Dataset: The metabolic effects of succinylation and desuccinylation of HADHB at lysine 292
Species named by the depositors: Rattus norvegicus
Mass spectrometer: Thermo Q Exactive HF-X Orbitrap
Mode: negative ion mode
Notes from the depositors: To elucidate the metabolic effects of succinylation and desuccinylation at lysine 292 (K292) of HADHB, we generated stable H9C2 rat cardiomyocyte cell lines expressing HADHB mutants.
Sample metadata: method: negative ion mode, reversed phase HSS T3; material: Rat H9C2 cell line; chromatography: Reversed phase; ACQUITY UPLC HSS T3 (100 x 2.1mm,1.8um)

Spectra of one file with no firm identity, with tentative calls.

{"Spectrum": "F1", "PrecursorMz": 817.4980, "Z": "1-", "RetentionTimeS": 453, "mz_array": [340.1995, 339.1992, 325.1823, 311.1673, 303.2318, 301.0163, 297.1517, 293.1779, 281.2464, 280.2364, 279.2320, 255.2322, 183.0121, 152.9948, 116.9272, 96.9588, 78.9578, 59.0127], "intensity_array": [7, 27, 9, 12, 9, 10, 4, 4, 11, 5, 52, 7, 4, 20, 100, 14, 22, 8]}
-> Ion formula C46H74O10P-; adduct and structure open.

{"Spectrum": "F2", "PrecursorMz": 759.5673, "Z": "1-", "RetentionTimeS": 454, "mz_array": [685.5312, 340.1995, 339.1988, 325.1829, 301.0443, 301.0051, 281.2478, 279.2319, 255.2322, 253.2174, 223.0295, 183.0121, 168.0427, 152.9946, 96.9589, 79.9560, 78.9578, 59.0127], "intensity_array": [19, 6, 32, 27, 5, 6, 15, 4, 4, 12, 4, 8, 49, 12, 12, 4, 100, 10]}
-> Tentative composition C41H80N2O8P-. (p = 0.61).
Peaks:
- 59.0127: C2H3O2-
- 78.9578: O3P-
- 168.0427: C4H11NO4P-
- 255.2322: C16H31O2-
- 281.2478: C18H33O2-

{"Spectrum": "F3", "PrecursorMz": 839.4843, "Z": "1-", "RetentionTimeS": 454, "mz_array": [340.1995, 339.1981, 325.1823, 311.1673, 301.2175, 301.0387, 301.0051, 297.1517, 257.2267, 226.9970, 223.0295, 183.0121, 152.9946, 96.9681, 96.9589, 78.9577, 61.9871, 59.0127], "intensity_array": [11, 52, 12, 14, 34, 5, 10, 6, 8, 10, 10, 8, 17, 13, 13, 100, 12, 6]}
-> Ion formula C46H73NaO10P-; adduct and structure open. Another ion of the same compound would help confirm this.

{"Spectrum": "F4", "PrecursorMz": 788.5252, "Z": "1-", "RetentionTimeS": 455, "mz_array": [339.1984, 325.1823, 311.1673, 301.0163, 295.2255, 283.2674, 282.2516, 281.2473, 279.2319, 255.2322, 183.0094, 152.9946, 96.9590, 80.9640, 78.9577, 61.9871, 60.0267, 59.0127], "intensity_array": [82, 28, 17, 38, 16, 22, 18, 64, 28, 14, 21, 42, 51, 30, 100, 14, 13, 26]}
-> Tentative composition C45H75NO8P-. Another ion of the same compound would help confirm this. (p = 0.73).
Peaks:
- 59.0127: C2H3O2-
- 78.9577: O3P-
- 255.2322: C16H31O2-
- 279.2319: C18H31O2-
- 281.2473: C18H33O2-
- 295.2255: C18H31O3-
- 325.1823: C24H23N-•

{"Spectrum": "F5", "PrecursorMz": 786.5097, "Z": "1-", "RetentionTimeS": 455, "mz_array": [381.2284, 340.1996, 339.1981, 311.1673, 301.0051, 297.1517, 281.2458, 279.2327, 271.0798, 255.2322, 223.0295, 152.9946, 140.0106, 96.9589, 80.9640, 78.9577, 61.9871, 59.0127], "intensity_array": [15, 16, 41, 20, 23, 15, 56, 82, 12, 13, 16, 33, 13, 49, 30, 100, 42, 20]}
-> Tentative composition C45H73NO8P-. (p = 0.70).
Peaks:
- 59.0127: C2H3O2-
- 78.9577: O3P-
- 140.0106: C2H7NO4P-
- 255.2322: C16H31O2-
- 281.2458: C18H33O2-
- 339.1981: C25H25N-•
- 381.2284: C24H31NO3-•

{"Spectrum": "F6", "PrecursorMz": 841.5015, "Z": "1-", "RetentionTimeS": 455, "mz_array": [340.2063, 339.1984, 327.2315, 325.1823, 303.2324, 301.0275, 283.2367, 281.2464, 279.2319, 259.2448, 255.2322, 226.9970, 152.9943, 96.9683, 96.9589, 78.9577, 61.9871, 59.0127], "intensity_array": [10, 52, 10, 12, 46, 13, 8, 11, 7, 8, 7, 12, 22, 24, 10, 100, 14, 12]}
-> Tentative composition C46H75NaO10P-. Another ion of the same compound would help confirm this. (p = 0.83).
Peaks:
- 59.0127: C2H3O2-
- 78.9577: O3P-
- 96.9683: H2O4P-
- 255.2322: C16H31O2-
- 279.2319: C18H31O2-
- 281.2464: C18H33O2-
- 327.2315: C22H31O2-

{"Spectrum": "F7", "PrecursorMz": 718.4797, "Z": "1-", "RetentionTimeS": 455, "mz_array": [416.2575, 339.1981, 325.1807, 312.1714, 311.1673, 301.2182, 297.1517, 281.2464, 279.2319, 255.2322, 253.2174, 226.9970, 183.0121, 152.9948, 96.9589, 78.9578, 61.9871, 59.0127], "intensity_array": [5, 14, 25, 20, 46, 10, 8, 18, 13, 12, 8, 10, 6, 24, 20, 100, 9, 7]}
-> Tentative composition C41H69NO7P-. Another ion of the same compound would help confirm this. (p = 0.76).
Peaks:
- 59.0127: C2H3O2-
- 78.9578: O3P-
- 255.2322: C16H31O2-
- 279.2319: C18H31O2-
- 281.2464: C18H33O2-
- 325.1807: C24H23N-•
- 339.1981: C25H25N-•

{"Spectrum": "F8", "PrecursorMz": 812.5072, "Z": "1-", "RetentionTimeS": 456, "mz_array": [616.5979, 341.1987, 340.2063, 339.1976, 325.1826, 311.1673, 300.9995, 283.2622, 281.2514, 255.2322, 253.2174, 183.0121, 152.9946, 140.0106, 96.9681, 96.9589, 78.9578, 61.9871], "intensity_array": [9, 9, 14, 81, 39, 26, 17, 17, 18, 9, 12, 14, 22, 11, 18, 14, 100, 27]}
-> Tentative composition C43H75NO11P-. (p = 0.63).
Peaks:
- 78.9578: O3P-
- 96.9681: H2O4P-
- 140.0106: C2H7NO4P-
- 255.2322: C16H31O2-
- 283.2622: C18H35O2-
- 325.1826: C24H23N-•
- 339.1976: C25H25N-•
- 340.2063: C25H26N-

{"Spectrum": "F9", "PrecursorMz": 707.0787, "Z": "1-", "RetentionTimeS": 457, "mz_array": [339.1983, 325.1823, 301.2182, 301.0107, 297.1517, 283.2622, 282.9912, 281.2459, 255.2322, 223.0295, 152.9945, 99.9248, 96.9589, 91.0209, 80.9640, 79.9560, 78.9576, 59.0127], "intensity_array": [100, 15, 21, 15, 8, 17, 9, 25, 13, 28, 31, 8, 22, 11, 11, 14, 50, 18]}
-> No confident match or formula.

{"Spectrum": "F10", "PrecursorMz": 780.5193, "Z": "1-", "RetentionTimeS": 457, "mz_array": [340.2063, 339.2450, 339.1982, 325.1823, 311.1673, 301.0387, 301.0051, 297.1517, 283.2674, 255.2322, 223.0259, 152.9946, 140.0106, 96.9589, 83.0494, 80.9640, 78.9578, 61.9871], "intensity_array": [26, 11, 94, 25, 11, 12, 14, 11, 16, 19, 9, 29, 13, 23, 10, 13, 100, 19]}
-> Tentative composition C43H75NO9P-. (p = 0.64).
Peaks:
- 78.9578: O3P-
- 83.0494: C5H7O-
- 140.0106: C2H7NO4P-
- 255.2322: C16H31O2-
- 325.1823: C24H23N-•
- 339.1982: C25H25N-•
- 340.2063: C25H26N-

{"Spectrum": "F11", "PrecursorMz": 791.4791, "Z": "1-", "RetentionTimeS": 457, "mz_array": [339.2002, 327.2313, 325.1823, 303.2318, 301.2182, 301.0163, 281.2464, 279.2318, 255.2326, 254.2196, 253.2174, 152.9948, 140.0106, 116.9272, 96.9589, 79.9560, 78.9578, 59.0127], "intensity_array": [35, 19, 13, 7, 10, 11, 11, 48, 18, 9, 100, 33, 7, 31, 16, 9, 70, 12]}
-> Tentative composition C42H73NaO10P-. Another ion of the same compound would help confirm this.

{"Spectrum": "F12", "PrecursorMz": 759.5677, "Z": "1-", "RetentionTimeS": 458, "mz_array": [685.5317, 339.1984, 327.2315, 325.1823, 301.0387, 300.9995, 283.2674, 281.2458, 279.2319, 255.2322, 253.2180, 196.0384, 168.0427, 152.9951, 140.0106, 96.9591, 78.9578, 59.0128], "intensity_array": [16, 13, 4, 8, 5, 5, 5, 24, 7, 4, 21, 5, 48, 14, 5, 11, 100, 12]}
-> Tentative composition C41H80N2O8P-. (p = 0.61).
Peaks:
- 59.0128: C2H3O2-
- 78.9578: O3P-
- 140.0106: C2H7NO4P-
- 168.0427: C4H11NO4P-
- 255.2322: C16H31O2-
- 279.2319: C18H31O2-
- 281.2458: C18H33O2-
- 327.2315: C22H31O2-

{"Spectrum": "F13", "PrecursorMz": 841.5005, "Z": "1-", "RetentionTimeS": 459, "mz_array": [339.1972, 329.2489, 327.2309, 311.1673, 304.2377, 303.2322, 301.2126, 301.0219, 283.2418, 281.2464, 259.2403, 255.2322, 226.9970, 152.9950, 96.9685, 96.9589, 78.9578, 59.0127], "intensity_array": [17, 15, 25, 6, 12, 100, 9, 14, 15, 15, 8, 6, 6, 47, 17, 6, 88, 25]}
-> Tentative composition C46H75NaO10P-.
Peaks:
- 59.0127: C2H3O2-
- 78.9578: O3P-
- 96.9685: H2O4P-
- 255.2322: C16H31O2-
- 259.2403: C19H31-
- 281.2464: C18H33O2-
- 283.2418: C21H31-
- 301.0219: C13H11NaO5P-
- 301.2126: C18H30NaO2-
- 303.2322: C20H31O2-
- 327.2309: C22H31O2-

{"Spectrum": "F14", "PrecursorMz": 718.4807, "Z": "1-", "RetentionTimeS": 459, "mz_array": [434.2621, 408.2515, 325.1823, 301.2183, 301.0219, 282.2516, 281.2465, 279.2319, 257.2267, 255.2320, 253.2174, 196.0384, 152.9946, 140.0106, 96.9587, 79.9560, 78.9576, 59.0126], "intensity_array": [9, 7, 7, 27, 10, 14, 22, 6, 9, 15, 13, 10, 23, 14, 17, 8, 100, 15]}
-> Tentative composition C41H69NO7P-. Likely class: Glycerophospholipids. (p = 0.55).
Peaks:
- 59.0126: C2H3O2-
- 78.9576: O3P-
- 140.0106: C2H7NO4P-
- 255.2320: C16H31O2-
- 257.2267: C19H29-
- 279.2319: C18H31O2-
- 281.2465: C18H33O2-
- 408.2515: C26H34NO3-

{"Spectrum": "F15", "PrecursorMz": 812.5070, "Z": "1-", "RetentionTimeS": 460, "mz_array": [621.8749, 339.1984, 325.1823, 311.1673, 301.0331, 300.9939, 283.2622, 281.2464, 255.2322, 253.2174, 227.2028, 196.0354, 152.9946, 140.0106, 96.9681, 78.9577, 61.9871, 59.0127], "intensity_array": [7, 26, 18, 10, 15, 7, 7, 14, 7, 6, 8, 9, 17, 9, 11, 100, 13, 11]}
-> Tentative composition C43H75NO11P-. (p = 0.63).
Peaks:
- 59.0127: C2H3O2-
- 78.9577: O3P-
- 96.9681: H2O4P-
- 140.0106: C2H7NO4P-
- 255.2322: C16H31O2-
- 281.2464: C18H33O2-
- 283.2622: C18H35O2-
- 300.9939: C7H10O11P-
- 301.0331: C15H9O7-
- 325.1823: C24H23N-•
- 339.1984: C15H31O8-

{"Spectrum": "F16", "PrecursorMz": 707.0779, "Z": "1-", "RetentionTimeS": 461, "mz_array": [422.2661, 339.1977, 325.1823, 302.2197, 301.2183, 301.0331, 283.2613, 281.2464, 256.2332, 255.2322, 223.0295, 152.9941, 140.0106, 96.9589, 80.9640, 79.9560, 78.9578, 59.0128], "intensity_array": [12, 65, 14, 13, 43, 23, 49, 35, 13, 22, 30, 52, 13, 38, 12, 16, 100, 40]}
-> Unassigned.

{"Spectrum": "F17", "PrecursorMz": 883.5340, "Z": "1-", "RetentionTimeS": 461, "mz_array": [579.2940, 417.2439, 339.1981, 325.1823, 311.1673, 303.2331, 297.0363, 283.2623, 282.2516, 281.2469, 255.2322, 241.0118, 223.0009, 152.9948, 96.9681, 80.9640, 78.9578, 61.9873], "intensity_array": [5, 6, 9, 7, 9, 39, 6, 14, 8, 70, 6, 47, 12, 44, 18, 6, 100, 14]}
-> Tentative composition C45H81NaO13P-. Likely class: Glycerophospholipids. Another ion of the same compound would help confirm this. (p = 0.87).
Peaks:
- 78.9578: O3P-
- 96.9681: H2O4P-
- 255.2322: C16H31O2-
- 281.2469: C18H33O2-
- 283.2623: C18H35O2-
- 417.2439: C19H38NaO8-

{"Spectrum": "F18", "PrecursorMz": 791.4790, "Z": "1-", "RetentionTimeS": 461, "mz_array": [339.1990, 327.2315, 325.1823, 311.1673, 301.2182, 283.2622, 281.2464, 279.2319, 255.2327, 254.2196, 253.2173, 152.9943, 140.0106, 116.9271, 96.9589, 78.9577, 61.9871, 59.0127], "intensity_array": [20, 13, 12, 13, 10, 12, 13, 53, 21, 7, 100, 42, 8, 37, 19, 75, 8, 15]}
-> Tentative composition C42H73NaO10P-. Another ion of the same compound would help confirm this.

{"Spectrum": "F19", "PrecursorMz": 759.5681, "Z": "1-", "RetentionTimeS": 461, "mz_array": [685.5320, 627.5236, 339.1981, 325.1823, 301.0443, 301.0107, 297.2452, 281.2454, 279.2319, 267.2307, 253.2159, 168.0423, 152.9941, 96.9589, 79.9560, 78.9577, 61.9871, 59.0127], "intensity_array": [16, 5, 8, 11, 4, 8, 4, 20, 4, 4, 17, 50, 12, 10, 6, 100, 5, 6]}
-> Tentative composition C41H80N2O8P-. (p = 0.61).
Peaks:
- 59.0127: C2H3O2-
- 78.9577: O3P-
- 168.0423: C4H11NO4P-
- 253.2159: C16H29O2-
- 279.2319: C18H31O2-
- 281.2454: C18H33O2-

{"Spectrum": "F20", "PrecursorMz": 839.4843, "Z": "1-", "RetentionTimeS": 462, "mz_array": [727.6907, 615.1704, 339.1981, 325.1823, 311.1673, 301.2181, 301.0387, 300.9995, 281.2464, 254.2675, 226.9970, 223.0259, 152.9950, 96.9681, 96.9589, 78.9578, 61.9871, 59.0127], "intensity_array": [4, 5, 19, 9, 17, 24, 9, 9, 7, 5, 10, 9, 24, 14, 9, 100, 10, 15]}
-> Tentative composition C46H73NaO10P-.
Peaks:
- 59.0127: C2H3O2-
- 78.9578: O3P-
- 96.9681: H2O4P-
- 281.2464: C18H33O2-

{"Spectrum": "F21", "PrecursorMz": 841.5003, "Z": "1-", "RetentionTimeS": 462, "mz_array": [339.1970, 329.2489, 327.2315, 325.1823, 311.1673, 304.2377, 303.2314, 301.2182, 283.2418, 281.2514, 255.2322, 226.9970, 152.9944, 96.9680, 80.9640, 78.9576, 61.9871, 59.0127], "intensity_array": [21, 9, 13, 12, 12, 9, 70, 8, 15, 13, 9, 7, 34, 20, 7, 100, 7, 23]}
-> Tentative composition C46H75NaO10P-.
Peaks:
- 59.0127: C2H3O2-
- 78.9576: O3P-
- 96.9680: H2O4P-
- 255.2322: C16H31O2-
- 283.2418: C21H31-
- 303.2314: C20H31O2-
- 327.2315: C22H31O2-

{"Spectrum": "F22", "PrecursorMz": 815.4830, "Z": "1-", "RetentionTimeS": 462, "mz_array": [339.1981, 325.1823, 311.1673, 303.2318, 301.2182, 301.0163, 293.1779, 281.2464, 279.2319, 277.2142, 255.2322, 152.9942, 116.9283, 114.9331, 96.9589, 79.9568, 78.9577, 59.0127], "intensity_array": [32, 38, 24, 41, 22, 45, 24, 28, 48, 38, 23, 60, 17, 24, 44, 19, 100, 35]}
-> Unassigned.

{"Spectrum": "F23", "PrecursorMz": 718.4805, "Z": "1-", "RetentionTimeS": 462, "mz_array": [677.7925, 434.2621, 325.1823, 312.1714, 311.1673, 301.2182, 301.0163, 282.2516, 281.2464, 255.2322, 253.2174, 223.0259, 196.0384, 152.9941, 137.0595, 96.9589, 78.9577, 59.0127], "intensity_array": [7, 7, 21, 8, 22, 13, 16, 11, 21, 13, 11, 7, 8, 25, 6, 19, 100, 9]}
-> Tentative composition C41H69NO7P-. (p = 0.55).
Peaks:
- 59.0127: C2H3O2-
- 78.9577: O3P-
- 137.0595: C8H9O2-
- 255.2322: C16H31O2-
- 281.2464: C18H33O2-
- 325.1823: C24H23N-•

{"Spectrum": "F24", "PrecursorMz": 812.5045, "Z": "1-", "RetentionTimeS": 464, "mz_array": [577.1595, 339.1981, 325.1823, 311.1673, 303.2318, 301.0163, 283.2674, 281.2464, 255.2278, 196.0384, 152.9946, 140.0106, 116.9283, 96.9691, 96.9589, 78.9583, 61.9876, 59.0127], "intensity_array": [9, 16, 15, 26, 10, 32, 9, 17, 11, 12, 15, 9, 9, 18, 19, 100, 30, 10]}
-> Tentative composition C43H75NO11P-. (p = 0.63).
Peaks:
- 59.0127: C2H3O2-
- 78.9583: O3P-
- 96.9691: H2O4P-
- 140.0106: C2H7NO4P-
- 281.2464: C18H33O2-
- 303.2318: C20H31O2-
- 325.1823: C24H23N-•
- 339.1981: C25H25N-•

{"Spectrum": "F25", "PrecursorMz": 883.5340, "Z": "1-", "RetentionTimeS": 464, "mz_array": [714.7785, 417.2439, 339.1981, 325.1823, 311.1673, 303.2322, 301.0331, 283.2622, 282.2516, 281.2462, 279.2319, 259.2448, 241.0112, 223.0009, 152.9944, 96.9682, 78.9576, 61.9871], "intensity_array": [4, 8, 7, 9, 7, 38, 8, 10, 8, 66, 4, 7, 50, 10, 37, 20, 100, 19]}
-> Tentative composition C45H81NaO13P-. Another ion of the same compound would help confirm this. (p = 0.87).
Peaks:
- 78.9576: O3P-
- 96.9682: H2O4P-
- 279.2319: C18H31O2-
- 281.2462: C18H33O2-
- 283.2622: C18H35O2-
- 301.0331: C15H9O7-
- 303.2322: C20H31O2-
- 417.2439: C19H38NaO8-
